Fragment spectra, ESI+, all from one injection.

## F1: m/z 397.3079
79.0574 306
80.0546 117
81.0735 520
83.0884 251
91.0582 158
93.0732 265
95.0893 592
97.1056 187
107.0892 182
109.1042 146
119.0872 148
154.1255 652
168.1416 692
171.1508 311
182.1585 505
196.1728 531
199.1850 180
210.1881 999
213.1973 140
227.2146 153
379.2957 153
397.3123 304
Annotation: Losses from the precursor: H2O to 379.2957. No confident formula. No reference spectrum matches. It comes off at 146 s.

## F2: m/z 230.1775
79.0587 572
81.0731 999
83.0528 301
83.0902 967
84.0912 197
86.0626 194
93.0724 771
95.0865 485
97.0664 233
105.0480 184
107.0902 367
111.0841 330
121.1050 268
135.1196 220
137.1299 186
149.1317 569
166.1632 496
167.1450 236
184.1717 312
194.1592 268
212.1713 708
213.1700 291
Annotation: Losses from the precursor: CH2O2 to 184.1717, CH2O2 + H2O to 166.1632. No confident formula. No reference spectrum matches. It comes off at 147 s.

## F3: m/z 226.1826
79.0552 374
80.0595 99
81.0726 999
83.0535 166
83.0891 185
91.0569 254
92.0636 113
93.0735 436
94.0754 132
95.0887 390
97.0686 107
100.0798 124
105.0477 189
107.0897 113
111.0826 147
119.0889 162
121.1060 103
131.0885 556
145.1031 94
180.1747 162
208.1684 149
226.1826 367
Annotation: No confident formula. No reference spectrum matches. It comes off at 147 s.

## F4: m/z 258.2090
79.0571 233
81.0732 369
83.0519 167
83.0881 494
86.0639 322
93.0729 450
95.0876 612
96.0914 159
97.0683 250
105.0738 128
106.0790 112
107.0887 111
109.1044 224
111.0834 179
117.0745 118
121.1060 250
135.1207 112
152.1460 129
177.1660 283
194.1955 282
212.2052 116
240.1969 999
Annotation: Ion formula probably C14H28NO3+. A better scan would help confirm this. Some main peaks are unassigned, so the spectrum may be mixed. It comes off at 148 s.

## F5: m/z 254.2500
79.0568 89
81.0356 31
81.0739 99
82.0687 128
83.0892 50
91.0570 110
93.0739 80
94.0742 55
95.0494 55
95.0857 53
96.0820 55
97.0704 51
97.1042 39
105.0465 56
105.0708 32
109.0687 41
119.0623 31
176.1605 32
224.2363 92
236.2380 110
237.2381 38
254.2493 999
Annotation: No confident formula. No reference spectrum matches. It comes off at 149 s.

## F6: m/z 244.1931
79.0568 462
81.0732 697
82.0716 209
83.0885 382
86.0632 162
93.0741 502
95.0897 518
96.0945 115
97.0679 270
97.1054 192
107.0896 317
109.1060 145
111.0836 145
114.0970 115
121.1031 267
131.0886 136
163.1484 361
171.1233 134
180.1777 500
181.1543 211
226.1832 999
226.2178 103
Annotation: Ion formula probably C13H26NO3+. A better scan would help confirm this. Some main peaks are unassigned, so the spectrum may be mixed. It comes off at 149 s.

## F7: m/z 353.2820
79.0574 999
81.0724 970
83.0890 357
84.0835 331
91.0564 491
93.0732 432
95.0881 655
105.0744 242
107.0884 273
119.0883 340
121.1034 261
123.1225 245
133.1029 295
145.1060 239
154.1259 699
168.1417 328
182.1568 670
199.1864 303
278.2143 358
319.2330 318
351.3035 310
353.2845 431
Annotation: No confident formula. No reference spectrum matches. It comes off at 149 s.

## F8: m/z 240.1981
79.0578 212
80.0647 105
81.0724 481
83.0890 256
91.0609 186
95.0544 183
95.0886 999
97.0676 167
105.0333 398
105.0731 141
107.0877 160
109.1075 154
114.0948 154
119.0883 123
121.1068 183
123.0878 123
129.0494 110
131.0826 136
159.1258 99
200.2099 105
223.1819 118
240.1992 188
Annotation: Ion formula probably C14H26NO2+. A better scan would help confirm this. Some main peaks are unassigned, so the spectrum may be mixed. It comes off at 149 s.

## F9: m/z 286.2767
79.0571 297
80.0549 53
81.0725 187
82.0686 249
83.0524 50
83.0885 118
86.0625 58
91.0569 103
93.0731 131
94.0690 47
95.0494 28
95.0890 135
96.0827 65
97.0700 29
97.1048 38
105.0480 106
238.2551 396 C16H32N+ (loss of CH4O2)
239.2578 58
248.2404 47
250.2554 244 C17H32N+ (loss of 2 H2O)
268.2664 999 C17H34NO+ (loss of H2O)
269.2681 199
Annotation: Ion formula probably C17H36NO2+. A better scan would help confirm this. Estimated probability 0.71. It comes off at 150 s.

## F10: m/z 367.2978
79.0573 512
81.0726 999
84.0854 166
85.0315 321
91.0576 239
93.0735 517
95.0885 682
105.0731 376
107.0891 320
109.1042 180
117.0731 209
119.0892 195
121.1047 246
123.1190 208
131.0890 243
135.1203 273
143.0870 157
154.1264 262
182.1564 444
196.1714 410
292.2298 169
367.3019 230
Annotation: No confident formula. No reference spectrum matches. It comes off at 150 s.

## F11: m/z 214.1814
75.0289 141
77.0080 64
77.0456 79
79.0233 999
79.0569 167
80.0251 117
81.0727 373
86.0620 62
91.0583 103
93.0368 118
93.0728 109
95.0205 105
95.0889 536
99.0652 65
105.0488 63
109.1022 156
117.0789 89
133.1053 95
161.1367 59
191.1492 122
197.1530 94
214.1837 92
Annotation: C12H24NO2+; most likely C12H20O2 as [M+NH4]+. No structure assigned. Some main peaks are unassigned, so the spectrum may be mixed. It comes off at 151 s.

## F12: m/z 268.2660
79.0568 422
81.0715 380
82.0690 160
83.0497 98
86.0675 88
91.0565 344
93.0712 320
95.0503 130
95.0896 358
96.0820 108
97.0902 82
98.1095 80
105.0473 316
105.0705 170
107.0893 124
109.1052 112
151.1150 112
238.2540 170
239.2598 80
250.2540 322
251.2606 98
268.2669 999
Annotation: No confident formula. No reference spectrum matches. It comes off at 153 s.

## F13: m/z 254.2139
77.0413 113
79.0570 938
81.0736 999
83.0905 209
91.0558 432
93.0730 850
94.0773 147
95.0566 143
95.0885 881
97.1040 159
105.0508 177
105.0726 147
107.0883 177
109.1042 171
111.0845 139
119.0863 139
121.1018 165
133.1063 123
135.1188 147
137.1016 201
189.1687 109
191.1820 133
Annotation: Ion formula probably C15H28NO2+. A better scan would help confirm this. Some main peaks are unassigned, so the spectrum may be mixed. It comes off at 153 s.

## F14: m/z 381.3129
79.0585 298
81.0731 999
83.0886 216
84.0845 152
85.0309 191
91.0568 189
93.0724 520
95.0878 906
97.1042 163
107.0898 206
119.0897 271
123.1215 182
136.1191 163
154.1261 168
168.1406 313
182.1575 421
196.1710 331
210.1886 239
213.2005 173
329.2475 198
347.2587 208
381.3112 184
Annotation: Ion formula probably C22H41N2O3+. A better scan would help confirm this. Some main peaks are unassigned, so the spectrum may be mixed. It comes off at 153 s.

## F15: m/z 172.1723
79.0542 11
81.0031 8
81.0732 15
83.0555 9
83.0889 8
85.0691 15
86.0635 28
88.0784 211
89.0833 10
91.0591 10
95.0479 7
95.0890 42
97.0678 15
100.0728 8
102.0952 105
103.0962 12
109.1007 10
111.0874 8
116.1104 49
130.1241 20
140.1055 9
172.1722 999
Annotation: Losses from the precursor: C4H8 to 116.1104. No confident formula. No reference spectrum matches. It comes off at 154 s.

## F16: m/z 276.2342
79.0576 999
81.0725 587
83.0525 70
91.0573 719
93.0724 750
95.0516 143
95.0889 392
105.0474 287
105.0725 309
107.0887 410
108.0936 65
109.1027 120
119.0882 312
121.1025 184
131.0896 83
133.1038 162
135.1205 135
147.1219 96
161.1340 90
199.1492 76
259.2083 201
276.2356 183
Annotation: Ion formula probably C18H30NO+. The call may need more than this one scan. Some main peaks are unassigned, so the spectrum may be mixed. It comes off at 156 s.

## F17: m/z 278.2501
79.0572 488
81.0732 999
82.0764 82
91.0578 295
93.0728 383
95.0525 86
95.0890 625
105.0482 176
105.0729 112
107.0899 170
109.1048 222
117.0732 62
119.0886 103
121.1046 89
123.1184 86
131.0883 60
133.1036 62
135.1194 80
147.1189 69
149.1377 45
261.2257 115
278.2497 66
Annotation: The ion is C18H32NO+. Some main peaks are unassigned, so the spectrum may be mixed. It comes off at 157 s.

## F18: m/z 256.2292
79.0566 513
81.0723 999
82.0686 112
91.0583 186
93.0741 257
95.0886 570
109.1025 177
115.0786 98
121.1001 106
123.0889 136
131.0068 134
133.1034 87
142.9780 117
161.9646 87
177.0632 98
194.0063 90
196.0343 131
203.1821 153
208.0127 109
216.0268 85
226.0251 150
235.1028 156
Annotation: Ion formula probably C15H30NO2+. A better scan would help confirm this. Some main peaks are unassigned, so the spectrum may be mixed. It comes off at 159 s.

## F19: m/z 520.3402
81.0732 27
86.0995 519
87.1029 25
98.9870 73
104.1099 275
125.0024 462
143.0130 30
184.0758 999 C12H10NO+
185.0791 59
520.3401 84 C26H51NO7P+ (precursor)
Annotation: C26H51NO7P+; most likely C26H50NO7P as [M+H]+. No structure assigned. Estimated probability 0.93. It comes off at 159 s.

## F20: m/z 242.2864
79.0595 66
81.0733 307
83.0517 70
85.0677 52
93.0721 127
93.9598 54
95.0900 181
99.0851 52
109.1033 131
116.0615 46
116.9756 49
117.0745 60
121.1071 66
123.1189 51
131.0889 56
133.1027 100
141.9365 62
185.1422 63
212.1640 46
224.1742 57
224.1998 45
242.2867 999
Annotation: Ion formula probably C16H36N+. A better scan would help confirm this. It comes off at 160 s.

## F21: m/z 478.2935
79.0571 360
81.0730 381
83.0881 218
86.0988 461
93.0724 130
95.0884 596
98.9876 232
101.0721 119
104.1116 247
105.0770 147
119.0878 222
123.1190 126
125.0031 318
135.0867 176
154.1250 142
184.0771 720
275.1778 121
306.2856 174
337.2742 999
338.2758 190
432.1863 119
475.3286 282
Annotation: Ion formula probably C23H45NO7P+. It comes off at 161 s.

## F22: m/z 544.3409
79.0570 42
81.0740 22
86.0997 518
87.1034 42
91.0580 32
98.9879 41
104.1102 315
105.1138 32
121.1034 21
125.0029 447
166.0659 34
184.0761 999 C12H10NO+
185.0801 67
544.3420 114 C28H51NO7P+ (precursor)
Annotation: Tentatively the lipid LPC 20:4 (C28H50NO7P, [M+H]+). Estimated probability 0.61. It comes off at 162 s.

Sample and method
Sample origin: Mus musculus
Instrument: maXis
Study design: Mice were infected with Leishmania major in the footpad, and infected and uninfected footpad tissue was collected to profile host metabolite changes in cutaneous leishmaniasis. Tissue was extracted with aqueous and organic solvents and analysed by untargeted LC-MS/MS.
Material: ear tissue
Study: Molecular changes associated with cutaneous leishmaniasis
Tags: Leishmania major, cutaneous leishmaniasis, footpads, cell culture, parasite
MassIVE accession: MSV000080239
